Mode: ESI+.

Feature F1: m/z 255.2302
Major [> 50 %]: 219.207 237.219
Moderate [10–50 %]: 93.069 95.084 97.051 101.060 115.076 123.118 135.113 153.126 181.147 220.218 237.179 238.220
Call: Precursor loses H2O to 237.219. Low-mass fragments fit 123.118 C9H15+. Eluted at 7.2 min.

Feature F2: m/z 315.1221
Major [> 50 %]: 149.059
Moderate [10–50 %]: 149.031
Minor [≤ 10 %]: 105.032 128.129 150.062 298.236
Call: Tentatively Diethylene glycol dibenzoate, O=C(OCCOCCOC(=O)c1ccccc1)c1ccccc1 or a related isomer (C18H18O5, [M+H]+). (p = 0.58). Eluted at 7.0 min.
Fragment ions: 149.059: C9H9O2+; 105.032: C7H5O+
Candidates for C18H18O5 [M+H]+, with the chance of each: Diethylene glycol dibenzoate, O=C(OCCOCCOC(=O)c1ccccc1)c1ccccc1, p=0.43; other, p=0.57

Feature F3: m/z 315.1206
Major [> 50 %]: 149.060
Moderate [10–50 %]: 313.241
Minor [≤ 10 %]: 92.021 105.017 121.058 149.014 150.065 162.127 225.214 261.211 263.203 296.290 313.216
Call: [M+H]+ of C18H18O5, probably Diethylene glycol dibenzoate, O=C(OCCOCCOC(=O)c1ccccc1)c1ccccc1. This scan alone may not settle the call. (p = 0.83). Eluted at 7.0 min.
Fragment ions: 149.060: C9H9O2+; 105.017: C3H5O4+
Candidates for C18H18O5 [M+H]+, with the chance of each: Diethylene glycol dibenzoate, O=C(OCCOCCOC(=O)c1ccccc1)c1ccccc1, p=0.83; other, p=0.17

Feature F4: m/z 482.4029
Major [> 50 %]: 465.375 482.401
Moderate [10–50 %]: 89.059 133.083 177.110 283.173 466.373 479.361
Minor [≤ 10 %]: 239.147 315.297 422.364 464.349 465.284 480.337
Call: Composition C25H56NO7+; not identified further. This scan alone may not settle the call. (p = 0.92). Eluted at 6.9 min.
Fragment ions: 482.401: C25H56NO7+ precursor; 466.373: C24H52NO7+ loss of CH4; 465.375: C25H53O7+ loss of NH3; 283.173: C12H27O7+; 239.147: C10H23O6+

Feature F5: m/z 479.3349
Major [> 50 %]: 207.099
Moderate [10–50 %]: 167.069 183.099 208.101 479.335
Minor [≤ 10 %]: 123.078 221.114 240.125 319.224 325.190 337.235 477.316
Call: Likely formula C26H48O6 ([M+Na]+, ion C26H48NaO6+). (p = 0.81). Eluted at 7.2 min.
Fragment ions: 479.335: C26H48NaO6+ precursor; 319.224: C18H32NaO3+; 221.114: C11H18NaO3+; 183.099: C8H16NaO3+; 123.078: C6H12NaO+

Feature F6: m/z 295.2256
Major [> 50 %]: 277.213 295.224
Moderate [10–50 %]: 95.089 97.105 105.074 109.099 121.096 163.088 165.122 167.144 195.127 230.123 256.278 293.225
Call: Best ion formula, uncertain: C18H31O3+. Much of the strong signal is not assigned to this ion. Eluted at 7.0 min.

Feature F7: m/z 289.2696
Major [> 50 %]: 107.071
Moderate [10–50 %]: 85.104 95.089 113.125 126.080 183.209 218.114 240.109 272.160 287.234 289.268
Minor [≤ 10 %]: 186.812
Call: Composition C17H37O3+; not identified further. This scan alone may not settle the call. Eluted at 6.8 min.

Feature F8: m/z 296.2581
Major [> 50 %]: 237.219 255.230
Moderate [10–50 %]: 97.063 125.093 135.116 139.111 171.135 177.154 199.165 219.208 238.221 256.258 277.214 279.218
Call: Best ion formula, uncertain: C18H34NO2+. (p = 0.60). Eluted at 7.1 min.
Fragment ions: 255.230: C16H31O2+ loss of C2H3N; 237.219: C16H29O+ loss of C2H5NO; 139.111: C9H15O+; 135.116: C10H15+; 97.063: C6H9O+

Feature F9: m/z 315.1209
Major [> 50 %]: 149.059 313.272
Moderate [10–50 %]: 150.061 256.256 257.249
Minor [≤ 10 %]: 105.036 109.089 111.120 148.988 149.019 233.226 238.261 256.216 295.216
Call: Composition C18H19O5+; not identified further. This scan alone may not settle the call. Eluted at 7.1 min.

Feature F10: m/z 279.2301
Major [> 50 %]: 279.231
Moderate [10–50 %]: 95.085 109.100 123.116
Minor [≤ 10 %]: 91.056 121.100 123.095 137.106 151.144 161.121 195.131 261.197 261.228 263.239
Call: Composition C18H31O2+; not identified further. Eluted at 7.0 min.

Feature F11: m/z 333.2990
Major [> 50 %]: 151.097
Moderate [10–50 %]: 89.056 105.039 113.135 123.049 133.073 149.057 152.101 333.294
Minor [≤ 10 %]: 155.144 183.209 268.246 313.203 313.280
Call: Best ion formula, uncertain: C19H41O4+. This scan alone may not settle the call. Eluted at 6.8 min.

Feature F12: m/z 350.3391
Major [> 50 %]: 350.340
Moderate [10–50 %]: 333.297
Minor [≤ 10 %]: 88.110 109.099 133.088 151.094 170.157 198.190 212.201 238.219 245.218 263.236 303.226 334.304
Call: Unknown. Eluted at 6.9 min.

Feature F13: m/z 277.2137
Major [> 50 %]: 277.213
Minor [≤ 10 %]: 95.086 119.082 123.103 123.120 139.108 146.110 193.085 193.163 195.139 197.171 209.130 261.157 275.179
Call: Best ion formula, uncertain: C18H29O2+. This scan alone may not settle the call. Eluted at 7.1 min.

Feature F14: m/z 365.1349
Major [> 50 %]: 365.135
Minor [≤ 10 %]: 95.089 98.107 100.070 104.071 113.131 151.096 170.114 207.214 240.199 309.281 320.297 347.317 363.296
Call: Best ion formula, uncertain: C20H22NaO5+. This ion alone may not settle the call. Eluted at 6.9 min.

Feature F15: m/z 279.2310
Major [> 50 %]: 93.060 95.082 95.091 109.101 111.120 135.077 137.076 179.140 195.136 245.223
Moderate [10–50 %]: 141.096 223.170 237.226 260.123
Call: Best ion formula, uncertain: C18H31O2+. This scan alone may not settle the call. Eluted at 7.1 min.

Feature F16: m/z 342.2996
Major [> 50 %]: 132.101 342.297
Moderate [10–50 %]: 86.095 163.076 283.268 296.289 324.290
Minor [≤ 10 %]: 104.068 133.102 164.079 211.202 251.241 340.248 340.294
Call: Likely formula C20H39NO3 ([M+H]+, ion C20H40NO3+). Class: Carboxylic acids and derivatives. (p = 0.79). Eluted at 7.0 min.
Fragment ions: 342.297: C20H40NO3+ precursor; 324.290: C20H38NO2+ loss of H2O; 132.101: C6H14NO2+; 86.095: C5H12N+

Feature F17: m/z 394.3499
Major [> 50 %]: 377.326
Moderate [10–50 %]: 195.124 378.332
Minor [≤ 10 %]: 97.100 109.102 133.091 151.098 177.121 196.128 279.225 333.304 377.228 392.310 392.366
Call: Likely formula C21H44O5 ([M+NH4]+, ion C21H48NO5+). This scan alone may not settle the call. (p = 0.92). Eluted at 6.8 min.
Fragment ions: 377.326: C21H45O5+ loss of NH3; 195.124: C8H19O5+; 109.102: C8H13+; 97.100: C7H13+
Candidates for C21H44O5 [M+NH4]+, with the chance of each: 2-[2-[2-(2-tridecoxyethoxy)ethoxy]ethoxy]ethanol, CCCCCCCCCCCCCOCCOCCOCCOCCO, p=0.21; 2-[2-[2-[2-(11-methyldodecoxy)ethoxy]ethoxy]ethoxy]ethanol, CC(C)CCCCCCCCCCOCCOCCOCCOCCO, p=0.09; CCCCCCCCCC(C)CCOCCOCCOCCOCCO (in silico), p=0.03; other, p=0.67

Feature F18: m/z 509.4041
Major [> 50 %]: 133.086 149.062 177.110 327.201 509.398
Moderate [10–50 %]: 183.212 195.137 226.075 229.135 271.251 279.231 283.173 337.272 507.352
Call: Best ion formula, uncertain: C27H57O8+. Eluted at 6.9 min.

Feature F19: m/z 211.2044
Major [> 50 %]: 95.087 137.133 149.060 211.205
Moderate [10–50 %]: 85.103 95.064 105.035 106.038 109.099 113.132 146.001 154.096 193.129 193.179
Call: Composition C14H27O+; not identified further. Eluted at 7.0 min.

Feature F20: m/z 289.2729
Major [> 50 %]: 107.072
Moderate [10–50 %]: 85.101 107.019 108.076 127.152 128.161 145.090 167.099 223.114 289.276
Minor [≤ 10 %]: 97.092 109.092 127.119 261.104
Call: Composition C17H37O3+; not identified further. This scan alone may not settle the call. Eluted at 6.8 min.

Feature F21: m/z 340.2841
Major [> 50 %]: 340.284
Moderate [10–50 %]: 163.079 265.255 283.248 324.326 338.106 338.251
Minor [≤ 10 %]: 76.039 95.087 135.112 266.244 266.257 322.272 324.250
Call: Best ion formula, uncertain: C20H38NO3+. Eluted at 6.9 min.

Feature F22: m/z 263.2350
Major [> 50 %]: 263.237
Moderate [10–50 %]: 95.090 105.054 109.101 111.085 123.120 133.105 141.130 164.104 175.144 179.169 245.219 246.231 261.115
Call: Composition C18H31O+; not identified further. This scan alone may not settle the call. Much of the strong signal is not assigned to this ion. Eluted at 6.9 min.

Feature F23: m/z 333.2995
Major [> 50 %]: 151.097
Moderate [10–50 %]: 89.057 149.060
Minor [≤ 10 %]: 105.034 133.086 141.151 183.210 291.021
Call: Tentatively 2-[2-(2-tridecoxyethoxy)ethoxy]ethanol, CCCCCCCCCCCCCOCCOCCOCCO or a related isomer (C19H40O4, [M+H]+). (p = 0.51). Eluted at 6.8 min.
Fragment ions: 183.210: C13H27+; 151.097: C6H15O4+
Candidates for C19H40O4 [M+H]+, with the chance of each: 2-[2-(2-tridecoxyethoxy)ethoxy]ethanol, CCCCCCCCCCCCCOCCOCCOCCO, p=0.41; other, p=0.59

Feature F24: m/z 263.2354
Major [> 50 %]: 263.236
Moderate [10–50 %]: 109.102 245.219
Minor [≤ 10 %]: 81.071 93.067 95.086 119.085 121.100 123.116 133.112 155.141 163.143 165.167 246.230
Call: Composition C18H31O+; not identified further. Possibly formed in the source. Eluted at 6.9 min.

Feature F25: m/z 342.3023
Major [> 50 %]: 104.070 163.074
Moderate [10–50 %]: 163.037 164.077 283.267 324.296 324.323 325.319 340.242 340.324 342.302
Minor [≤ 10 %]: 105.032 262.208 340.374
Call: Best ion formula, uncertain: C20H40NO3+. This scan alone may not settle the call. Eluted at 7.2 min.

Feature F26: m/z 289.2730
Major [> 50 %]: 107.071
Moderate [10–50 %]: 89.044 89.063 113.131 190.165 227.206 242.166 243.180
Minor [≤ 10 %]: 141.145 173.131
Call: Likely formula C17H36O3 ([M+H]+, ion C17H37O3+). This scan alone may not settle the call. (p = 0.89). Eluted at 6.9 min.
Fragment ions: 113.131: C8H17+; 107.071: C4H11O3+
Candidates for C17H36O3 [M+H]+, with the chance of each: 2-(2-tridecoxyethoxy)ethanol, CCCCCCCCCCCCCOCCOCCO, p=0.10; other, p=0.90

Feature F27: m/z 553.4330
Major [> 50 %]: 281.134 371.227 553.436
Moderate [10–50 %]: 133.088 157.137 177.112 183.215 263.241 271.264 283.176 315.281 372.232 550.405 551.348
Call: Best ion formula, uncertain: C29H61O9+. This scan alone may not settle the call. Eluted at 6.8 min.

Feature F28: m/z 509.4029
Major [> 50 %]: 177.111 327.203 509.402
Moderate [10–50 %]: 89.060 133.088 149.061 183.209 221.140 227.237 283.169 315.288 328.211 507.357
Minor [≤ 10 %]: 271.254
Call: Likely formula C27H56O8 ([M+H]+, ion C27H57O8+). This scan alone may not settle the call. (p = 0.84). Eluted at 6.8 min.
Fragment ions: 509.402: C27H57O8+ precursor; 327.203: C14H31O8+; 315.288: C19H39O3+; 227.237: C15H31O+; 183.209: C13H27+; 149.061: C9H9O2+
Candidates for C27H56O8 [M+H]+, with the chance of each: CCCCCCCCCCCCCOCCOCCOCCOCCOCCOCCOCCO, p=0.22; CC(C)CCCCCCCCCCOCCOCCOCCOCCOCCOCCOCCO, p=0.09; other, p=0.69

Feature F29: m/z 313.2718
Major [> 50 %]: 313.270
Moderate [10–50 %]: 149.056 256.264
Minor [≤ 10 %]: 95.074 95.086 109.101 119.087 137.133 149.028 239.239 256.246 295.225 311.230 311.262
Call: Best ion formula, uncertain: C19H37O3+. This ion alone may not settle the call. Eluted at 7.1 min.

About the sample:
Source given for the study: environmental samples
Mass spectrometer: maXis
Study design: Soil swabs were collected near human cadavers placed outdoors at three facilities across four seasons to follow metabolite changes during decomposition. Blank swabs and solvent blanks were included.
Treatment: cadaver decomposition
Material: soil swab near human cadaver
Method: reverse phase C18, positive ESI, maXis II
Setting: semi-arid steppe facility
Study: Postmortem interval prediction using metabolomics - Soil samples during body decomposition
